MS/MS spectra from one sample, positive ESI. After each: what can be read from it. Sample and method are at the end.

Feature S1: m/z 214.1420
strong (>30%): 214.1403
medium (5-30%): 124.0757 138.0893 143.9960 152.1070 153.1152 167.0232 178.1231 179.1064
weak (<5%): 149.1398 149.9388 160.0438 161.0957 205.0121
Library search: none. No formula scored well. Fragments with one fitting formula: 152.1070 C9H14NO+, 149.1398 C5H17N4O+, 124.0757 C7H10NO+. Eluted at 2.5 min.

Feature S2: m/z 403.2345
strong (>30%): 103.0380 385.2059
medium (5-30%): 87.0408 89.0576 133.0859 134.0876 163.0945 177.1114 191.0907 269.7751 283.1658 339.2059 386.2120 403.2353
Likely magnesium adduct ion: MgC14H36N4O6Na+. Eluted at 2.5 min.

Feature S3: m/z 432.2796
strong (>30%): 133.0850 [C6H13O3+] 415.2530 [C18H39O10+ (NH3 lost)] 432.2797 [C18H42NO10+ (precursor)]
medium (5-30%): 89.0585 [C4H9O2+] 177.1114 [C8H17O4+] 416.2566
weak (<5%): 87.0386 178.1141 221.1386 [C10H21O5+] 265.1628 283.1722 371.2293 417.2565
[M+NH4]+ of C18H38O10, probably Nonaethylene glycol, OCCOCCOCCOCCOCCOCCOCCOCCOCCO. Eluted at 2.6 min.
Ranked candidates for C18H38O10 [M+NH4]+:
- Nonaethylene glycol, OCCOCCOCCOCCOCCOCCOCCOCCOCCO 87%
- something else 13%

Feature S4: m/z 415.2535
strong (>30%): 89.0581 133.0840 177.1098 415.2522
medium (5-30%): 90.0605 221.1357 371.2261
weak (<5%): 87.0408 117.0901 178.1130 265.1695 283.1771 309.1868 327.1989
The ion is C18H39O10+. A better scan would help confirm this. Much of the strong signal is not assigned to this ion. Eluted at 2.6 min.

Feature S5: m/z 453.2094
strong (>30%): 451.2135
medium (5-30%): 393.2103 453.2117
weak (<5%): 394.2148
Best ion formula, uncertain: C18H38KO10+. Another ion of the same compound would help confirm this. Much of the strong signal is not assigned to this ion. Eluted at 2.6 min.

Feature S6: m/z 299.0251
strong (>30%): 184.0048 299.0244 [C10H11N4O3S2+ (precursor)]
medium (5-30%): 84.9597 119.0700 120.0384 136.0338 [C8H8S+•] 184.9911 198.9861 [C6H5N3OS2+•] 218.8402 274.9336 283.0613 284.1668 284.9572 291.0804
Best ion formula, uncertain: C10H11N4O3S2+. A better scan would help confirm this. Eluted at 2.7 min.
Ranked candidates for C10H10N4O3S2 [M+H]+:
- Cc1nnc(NS(=O)(=O)c2ccc(NC=O)cc2)s1 (in silico) 8%
- 4-[(5-methyl-1,3,4-thiadiazol-2-yl)sulfamoyl]benzamide, Cc1nnc(NS(=O)(=O)c2ccc(C(N)=O)cc2)s1 3%
- something else 89%

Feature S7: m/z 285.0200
strong (>30%): 156.0097 [C4H4N4OS+•] 285.0198 [C10H10ClN4O2S+ (precursor)]
medium (5-30%): 92.0480 108.0424 130.0151 157.0126 158.0063 247.2428
weak (<5%): 143.0730 177.1069 210.9221 238.1224 257.9647 283.1393
Tentatively Sulfaclozine, Nc1ccc(S(=O)(=O)Nc2cncc(Cl)n2)cc1 or a related isomer (C10H9ClN4O2S, [M+H]+). Likely class: Benzene and substituted derivatives. A better scan would help confirm this. Eluted at 2.8 min.
Ranked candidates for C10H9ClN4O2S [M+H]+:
- Sulfachloropyridazine, Nc1ccc(S(=O)(=O)Nc2ccc(Cl)nn2)cc1 30%
- Sulfaclozine, Nc1ccc(S(=O)(=O)Nc2cncc(Cl)n2)cc1 30%
- something else 40%

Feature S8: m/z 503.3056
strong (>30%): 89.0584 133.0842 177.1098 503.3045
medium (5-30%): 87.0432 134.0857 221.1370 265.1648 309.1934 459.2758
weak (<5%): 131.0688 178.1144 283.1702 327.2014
The ion is C22H47O12+. A better scan would help confirm this. Eluted at 2.8 min.

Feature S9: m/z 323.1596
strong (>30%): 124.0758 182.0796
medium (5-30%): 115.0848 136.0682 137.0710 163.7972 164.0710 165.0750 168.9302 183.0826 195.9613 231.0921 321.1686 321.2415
Best ion formula, uncertain: C16H23N2O5+. A better scan would help confirm this. Eluted at 2.8 min.

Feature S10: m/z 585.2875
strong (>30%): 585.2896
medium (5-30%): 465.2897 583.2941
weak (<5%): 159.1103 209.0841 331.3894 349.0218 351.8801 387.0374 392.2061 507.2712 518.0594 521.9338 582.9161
Best ion formula, uncertain: C24H50KO13+. A better scan would help confirm this. Eluted at 2.8 min.

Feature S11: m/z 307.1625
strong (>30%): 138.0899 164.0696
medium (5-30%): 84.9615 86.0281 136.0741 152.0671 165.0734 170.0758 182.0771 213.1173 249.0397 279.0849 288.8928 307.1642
Best ion formula, uncertain: C14H24N2NaO4+. Another ion of the same compound would help confirm this. Eluted at 3.0 min.

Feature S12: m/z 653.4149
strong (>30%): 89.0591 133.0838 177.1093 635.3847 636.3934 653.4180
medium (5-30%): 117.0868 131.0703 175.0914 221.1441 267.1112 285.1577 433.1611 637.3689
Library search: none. No formula scored well. Fragments with one fitting formula: 131.0703 C6H11O3+, 89.0591 C4H9O2+. Possible markers: 89.0591 (polyethylene glycol unit). Eluted at 3.0 min.

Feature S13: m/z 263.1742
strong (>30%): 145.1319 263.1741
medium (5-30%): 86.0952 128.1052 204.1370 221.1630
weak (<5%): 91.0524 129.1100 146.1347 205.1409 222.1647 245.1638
Best ion formula, uncertain: C15H23N2O2+. Another ion of the same compound would help confirm this. Eluted at 3.0 min.

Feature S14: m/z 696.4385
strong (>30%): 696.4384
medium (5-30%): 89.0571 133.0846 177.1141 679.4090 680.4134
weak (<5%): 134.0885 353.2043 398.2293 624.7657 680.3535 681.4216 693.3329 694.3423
Best ion formula, uncertain: C30H66NO16+. Eluted at 3.0 min.

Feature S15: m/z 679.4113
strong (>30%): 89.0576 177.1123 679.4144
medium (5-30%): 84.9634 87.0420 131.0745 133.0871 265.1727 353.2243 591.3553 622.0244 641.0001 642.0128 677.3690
Best ion formula, uncertain: C30H63O16+. Eluted at 3.1 min.

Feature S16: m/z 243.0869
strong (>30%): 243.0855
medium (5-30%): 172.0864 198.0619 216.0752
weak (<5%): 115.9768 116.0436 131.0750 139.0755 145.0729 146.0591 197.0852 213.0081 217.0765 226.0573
[M+H]+ of C12H10N4O2; best candidate, uncertain: lumichrome, Cc1cc2nc3[nH]c(=O)[nH]c(=O)c3nc2cc1C. Eluted at 3.1 min.

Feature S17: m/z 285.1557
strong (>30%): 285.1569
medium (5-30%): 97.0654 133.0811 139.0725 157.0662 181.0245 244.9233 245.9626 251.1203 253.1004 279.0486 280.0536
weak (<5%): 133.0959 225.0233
Best ion formula, uncertain: C15H22N2NaO2+. Another ion of the same compound would help confirm this. Eluted at 3.1 min.

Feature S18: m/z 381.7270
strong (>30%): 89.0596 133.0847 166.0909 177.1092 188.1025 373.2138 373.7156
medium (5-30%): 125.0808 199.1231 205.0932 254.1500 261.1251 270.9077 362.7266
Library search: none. No formula scored well. Fragments with one fitting formula: 89.0596 C4H9O2+. Possible markers: 89.0596 (polyethylene glycol unit). Eluted at 3.1 min.

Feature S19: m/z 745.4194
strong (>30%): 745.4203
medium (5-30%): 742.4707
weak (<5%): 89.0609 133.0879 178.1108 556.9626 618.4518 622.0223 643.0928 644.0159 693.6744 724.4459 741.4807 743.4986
Best ion formula, uncertain: C32H66NaO17+. A better scan would help confirm this. Eluted at 3.1 min.

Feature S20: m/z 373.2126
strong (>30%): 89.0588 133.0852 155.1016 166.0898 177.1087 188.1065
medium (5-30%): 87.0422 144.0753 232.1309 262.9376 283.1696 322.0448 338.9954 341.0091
Likely magnesium adduct ion: MgC11H33N4O8+. Eluted at 3.1 min.

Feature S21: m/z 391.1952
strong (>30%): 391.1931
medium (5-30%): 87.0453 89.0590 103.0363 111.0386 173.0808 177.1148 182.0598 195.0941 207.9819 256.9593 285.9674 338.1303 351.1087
Best ion formula, uncertain: C16H32NaO9+. Another ion of the same compound would help confirm this. Eluted at 3.2 min.

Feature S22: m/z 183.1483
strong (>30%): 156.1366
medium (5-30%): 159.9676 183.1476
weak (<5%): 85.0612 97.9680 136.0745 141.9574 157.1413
Best ion formula, uncertain: C10H19N2O+. A better scan would help confirm this. Much of the strong signal is not assigned to this ion. Eluted at 3.2 min.

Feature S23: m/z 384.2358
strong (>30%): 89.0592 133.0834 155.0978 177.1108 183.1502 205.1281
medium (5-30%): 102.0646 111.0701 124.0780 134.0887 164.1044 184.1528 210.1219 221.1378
Best ion formula, uncertain: C20H34NO6+. A better scan would help confirm this. Much of the strong signal is not assigned to this ion. Eluted at 3.2 min.

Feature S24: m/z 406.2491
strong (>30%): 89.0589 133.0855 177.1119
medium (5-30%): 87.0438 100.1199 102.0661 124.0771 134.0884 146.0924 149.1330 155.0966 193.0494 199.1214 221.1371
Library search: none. No formula scored well. Fragments with one fitting formula: 149.1330 C11H17+, 89.0589 C4H9O2+, 87.0438 C4H7O2+. Possible markers: 89.0589 (polyethylene glycol unit). Eluted at 3.2 min.

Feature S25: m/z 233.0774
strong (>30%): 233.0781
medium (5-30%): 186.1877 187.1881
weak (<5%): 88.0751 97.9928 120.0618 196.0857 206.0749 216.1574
Best ion formula, uncertain: C11H14NaO4+. A better scan would help confirm this. Eluted at 3.3 min.

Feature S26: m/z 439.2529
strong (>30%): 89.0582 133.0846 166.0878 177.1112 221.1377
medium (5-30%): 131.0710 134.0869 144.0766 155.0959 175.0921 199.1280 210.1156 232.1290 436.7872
Best ion formula, uncertain: C20H39O10+. Another ion of the same compound would help confirm this. Much of the strong signal is not assigned to this ion. Eluted at 3.3 min.

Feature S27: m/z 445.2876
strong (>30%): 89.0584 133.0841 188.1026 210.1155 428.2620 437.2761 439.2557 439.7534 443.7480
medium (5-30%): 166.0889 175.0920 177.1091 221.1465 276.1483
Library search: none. No formula scored well. Mass differences fit NH3 to 428.2620. Eluted at 3.3 min.

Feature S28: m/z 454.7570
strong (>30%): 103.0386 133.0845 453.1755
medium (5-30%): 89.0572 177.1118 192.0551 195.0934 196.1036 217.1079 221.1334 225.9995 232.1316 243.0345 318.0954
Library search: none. No formula scored well. Fragments with one fitting formula: 103.0386 C4H7O3+. Eluted at 3.3 min.

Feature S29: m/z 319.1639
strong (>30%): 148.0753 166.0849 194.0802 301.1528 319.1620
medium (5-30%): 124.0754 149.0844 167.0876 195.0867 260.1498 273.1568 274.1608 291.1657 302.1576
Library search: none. No formula scored well. Mass differences fit H2O to 301.1528, CH2O2 to 273.1568. Eluted at 3.3 min.

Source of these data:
Source: Homo sapiens
Acquired on: maXis impact HD
Preparation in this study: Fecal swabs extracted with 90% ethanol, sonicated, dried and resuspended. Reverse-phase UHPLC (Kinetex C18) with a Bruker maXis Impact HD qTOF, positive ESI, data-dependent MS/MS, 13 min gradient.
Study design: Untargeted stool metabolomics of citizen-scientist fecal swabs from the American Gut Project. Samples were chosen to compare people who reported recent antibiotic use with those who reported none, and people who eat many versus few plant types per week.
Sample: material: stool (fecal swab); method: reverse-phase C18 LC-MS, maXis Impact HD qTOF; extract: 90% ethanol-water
Dataset: American Gut Phase 1 - Metabolomics
Accession: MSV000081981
